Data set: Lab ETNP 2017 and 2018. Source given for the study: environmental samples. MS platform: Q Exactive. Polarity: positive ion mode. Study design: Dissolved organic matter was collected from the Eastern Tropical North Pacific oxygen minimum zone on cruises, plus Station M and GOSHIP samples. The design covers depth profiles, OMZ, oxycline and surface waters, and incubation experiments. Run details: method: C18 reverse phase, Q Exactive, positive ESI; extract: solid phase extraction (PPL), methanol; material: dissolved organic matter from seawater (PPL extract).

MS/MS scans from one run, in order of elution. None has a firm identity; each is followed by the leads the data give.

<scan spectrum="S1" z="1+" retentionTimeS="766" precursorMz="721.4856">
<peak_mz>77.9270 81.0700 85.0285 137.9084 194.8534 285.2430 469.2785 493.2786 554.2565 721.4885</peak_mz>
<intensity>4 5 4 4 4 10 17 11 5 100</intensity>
<label>"" "C6H9+" "C4H5O2+" "" "" "C17H33O3+" "" "C25H42NaO8+" "" "C39H70NaO10+ (precursor)"</label>
</scan>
Best ion formula, uncertain: C39H70NaO10+.

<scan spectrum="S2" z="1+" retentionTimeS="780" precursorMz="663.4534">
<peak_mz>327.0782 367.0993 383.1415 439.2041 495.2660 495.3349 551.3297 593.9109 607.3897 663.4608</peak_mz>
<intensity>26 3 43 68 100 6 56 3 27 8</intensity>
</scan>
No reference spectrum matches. Formula candidates: C42H64O4P+ (score 0.66, explains 75%). The first would be C42H63O4P as [M+H]+. If C42H64O4P+: fragment formulas: 607.3897 C38H56O4P+, 551.3297 C34H48O4P+, 495.2660 C30H40O4P+, 439.2041 C26H32O4P+, 383.1415 C22H24O4P+, 327.0782 C18H16O4P+. Mass differences fit C4H8 to 607.3897.

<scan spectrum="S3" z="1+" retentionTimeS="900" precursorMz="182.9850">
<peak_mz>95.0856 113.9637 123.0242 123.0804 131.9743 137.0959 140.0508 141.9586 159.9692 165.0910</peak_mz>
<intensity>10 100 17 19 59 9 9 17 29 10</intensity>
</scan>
Reads as inorganic or metal-containing ion. A better scan would help confirm this.
